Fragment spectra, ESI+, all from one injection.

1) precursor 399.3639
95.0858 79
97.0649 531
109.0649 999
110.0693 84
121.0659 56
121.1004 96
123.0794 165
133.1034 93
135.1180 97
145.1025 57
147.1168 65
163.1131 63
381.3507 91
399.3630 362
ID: Tentatively campest-4-en-3-one, CC(C)C(C)CCC(C)C1CCC2C3CCC4=CC(=O)CCC4(C)C3CCC12C (C28H46O, [M+H]+). (p = 0.68). Eluted at 11.1 min.
Peak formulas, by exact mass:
  95.0858 C7H11+
  97.0649 C6H9O+
  109.0649 C7H9O+
  121.0659 C8H9O+
  121.1004 C9H13+
  147.1168 C11H15+
  381.3507 C28H45+ loss of H2O
  399.3630 C28H47O+ (precursor)
Possible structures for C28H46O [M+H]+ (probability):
  campest-4-en-3-one, CC(C)C(C)CCC(C)C1CCC2C3CCC4=CC(=O)CCC4(C)C3CCC12C, p=0.68
  CCC(C)CCCC(C)C1CCC2C3CCC4=CC(=O)CCC4(C)C3CCC12C, p=0.03
  none of these, p=0.29

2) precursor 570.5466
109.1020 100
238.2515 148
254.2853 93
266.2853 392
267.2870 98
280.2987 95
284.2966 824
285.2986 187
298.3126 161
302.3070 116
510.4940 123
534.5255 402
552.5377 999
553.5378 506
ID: Precursor loses H2O to 552.5377, 2 H2O to 534.5255. Small ions: 109.1020 C8H13+. No confident formula. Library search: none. Eluted at 11.2 min.

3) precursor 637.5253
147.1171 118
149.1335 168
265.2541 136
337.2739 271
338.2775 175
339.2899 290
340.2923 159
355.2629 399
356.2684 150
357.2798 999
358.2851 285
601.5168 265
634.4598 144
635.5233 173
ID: Small ions: 149.1335 C11H17+, 147.1171 C11H15+. No confident formula. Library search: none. Eluted at 11.0 min.

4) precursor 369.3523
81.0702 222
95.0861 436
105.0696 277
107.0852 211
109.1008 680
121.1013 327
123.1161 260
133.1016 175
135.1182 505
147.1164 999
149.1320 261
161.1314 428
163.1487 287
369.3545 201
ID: [M+H-2H2O]+ of C27H48O2; a weak lead is 5-beta-cholestan-3-beta,6-beta-diol, CC(C)CCCC(C)C1CCC2C3CC(O)C4CC(O)CCC4(C)C3CCC12C or something close to it. (p = 0.66). Eluted at 11.1 min.
Peak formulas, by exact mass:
  81.0702 C6H9+
  95.0861 C7H11+
  105.0696 C8H9+
  107.0852 C8H11+
  109.1008 C8H13+
  121.1013 C9H13+
  123.1161 C9H15+
  133.1016 C10H13+
  147.1164 C11H15+
  149.1320 C11H17+
  163.1487 C12H19+
  369.3545 C27H45+ (precursor)
Possible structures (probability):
  Cholesterol, CC(C)CCCC(C)C1CCC2C3CC=C4CC(O)CCC4(C)C3CCC12C as [M+H-H2O]+, p=0.30
  5-beta-cholestan-3-beta,6-beta-diol, CC(C)CCCC(C)C1CCC2C3CC(O)C4CC(O)CCC4(C)C3CCC12C as [M+H-2H2O]+, p=0.05
  none of these, p=0.65

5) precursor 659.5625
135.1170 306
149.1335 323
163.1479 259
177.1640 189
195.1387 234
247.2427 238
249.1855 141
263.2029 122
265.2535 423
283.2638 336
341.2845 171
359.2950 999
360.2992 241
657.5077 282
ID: Likely formula C42H74O5 ([M+H]+, ion C42H75O5+). (p = 0.85). Eluted at 11.3 min.
Peak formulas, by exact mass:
  135.1170 C10H15+
  149.1335 C11H17+
  163.1479 C12H19+
  177.1640 C13H21+
  195.1387 C12H19O2+
  247.2427 C18H31+
  249.1855 C16H25O2+
  265.2535 C18H33O+
  283.2638 C18H35O2+
  341.2845 C24H37O+
  359.2950 C24H39O2+

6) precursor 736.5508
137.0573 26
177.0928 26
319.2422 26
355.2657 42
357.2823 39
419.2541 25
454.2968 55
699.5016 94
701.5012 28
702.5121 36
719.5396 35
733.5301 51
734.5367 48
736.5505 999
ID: Ion formula C44H75NNaO6+; adduct and structure open. Another ion of the same compound would help confirm this. Eluted at 11.0 min.

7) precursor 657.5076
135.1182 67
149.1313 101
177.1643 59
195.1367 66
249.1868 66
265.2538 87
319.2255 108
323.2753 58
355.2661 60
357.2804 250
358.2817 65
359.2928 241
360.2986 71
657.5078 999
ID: Ion formula probably C39H70NaO6+. (p = 0.64). Eluted at 11.3 min.
Peak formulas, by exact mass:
  177.1643 C13H21+
  195.1367 C10H20NaO2+
  265.2538 C18H33O+
  319.2255 C18H32NaO3+
  323.2753 C24H35+
  357.2804 C24H37O2+
  359.2928 C22H40NaO2+
  657.5078 C39H70NaO6+ (precursor)

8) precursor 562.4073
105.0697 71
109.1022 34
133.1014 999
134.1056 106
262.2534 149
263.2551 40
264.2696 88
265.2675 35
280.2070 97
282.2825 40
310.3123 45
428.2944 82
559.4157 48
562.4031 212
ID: Small ions: 133.1014 C10H13+, 105.0697 C8H9+. No confident formula. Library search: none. Eluted at 11.1 min.

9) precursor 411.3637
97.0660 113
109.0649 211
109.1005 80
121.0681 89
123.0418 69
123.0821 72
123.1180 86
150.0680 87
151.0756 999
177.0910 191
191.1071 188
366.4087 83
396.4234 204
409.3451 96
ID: Ion formula probably C29H47O+. The call may need more than this one scan. Some main peaks are unassigned, so the spectrum may be mixed. Eluted at 11.0 min.

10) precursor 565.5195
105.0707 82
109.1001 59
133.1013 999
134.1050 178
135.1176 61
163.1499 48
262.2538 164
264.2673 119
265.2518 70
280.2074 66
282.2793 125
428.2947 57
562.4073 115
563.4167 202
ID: Ion formula probably C36H69O4+. (p = 0.80). Eluted at 11.1 min.
Peak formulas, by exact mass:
  105.0707 C8H9+
  133.1013 C10H13+
  135.1176 C10H15+
  265.2518 C18H33O+

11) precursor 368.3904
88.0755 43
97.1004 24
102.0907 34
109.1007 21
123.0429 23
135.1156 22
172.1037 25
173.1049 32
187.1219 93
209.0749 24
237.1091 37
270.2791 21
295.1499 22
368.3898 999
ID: Ion formula probably C24H50NO+. The call may need more than this one scan. Eluted at 11.0 min.

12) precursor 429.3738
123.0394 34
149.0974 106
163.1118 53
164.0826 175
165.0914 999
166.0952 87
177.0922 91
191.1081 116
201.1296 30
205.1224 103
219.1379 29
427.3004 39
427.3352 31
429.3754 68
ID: Ion formula probably C29H49O2+. Another ion of the same compound would help confirm this. (p = 0.57). Eluted at 11.3 min.
Peak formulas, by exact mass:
  163.1118 C11H15O+
  164.0826 C10H12O2+•
  165.0914 C10H13O2+
  177.0922 C11H13O2+
  205.1224 C13H17O2+
  429.3754 C29H49O2+ (precursor)

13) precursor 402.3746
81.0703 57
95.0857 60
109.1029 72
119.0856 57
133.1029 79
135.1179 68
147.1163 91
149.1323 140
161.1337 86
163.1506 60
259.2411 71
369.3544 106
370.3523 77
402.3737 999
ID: Small ions: 149.1323 C11H17+, 147.1163 C11H15+, 119.0856 C9H11+, 95.0857 C7H11+, 81.0703 C6H9+. No confident formula. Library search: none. Eluted at 10.9 min.

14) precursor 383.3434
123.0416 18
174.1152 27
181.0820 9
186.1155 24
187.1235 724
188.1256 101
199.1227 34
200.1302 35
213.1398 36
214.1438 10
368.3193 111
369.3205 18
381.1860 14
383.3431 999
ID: Ion formula probably C26H43N2+. (p = 0.82). Eluted at 11.3 min.
Peak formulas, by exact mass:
  187.1235 C12H15N2+ loss of C14H28
  199.1227 C13H15N2+ loss of C13H28
  213.1398 C14H17N2+ loss of C12H26
  368.3193 C25H40N2+•
  383.3431 C26H43N2+ (precursor)

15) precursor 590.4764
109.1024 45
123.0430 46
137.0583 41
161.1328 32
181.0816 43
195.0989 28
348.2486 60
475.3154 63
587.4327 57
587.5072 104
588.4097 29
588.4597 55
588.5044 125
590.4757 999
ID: Ion formula C34H65NNaO5+; adduct and structure open. Another ion of the same compound would help confirm this. Eluted at 11.3 min.

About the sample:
Sample origin: Homo sapiens
Mass spectrometer: maXis
Study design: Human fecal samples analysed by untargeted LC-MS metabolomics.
Preparation in this study: C18 reversed-phase UPLC coupled to Bruker Daltonics maXis Impact QTOF mass spectrometer.
Method: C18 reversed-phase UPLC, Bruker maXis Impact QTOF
Material: feces
Data set: ONR - Human- QTOF
Repository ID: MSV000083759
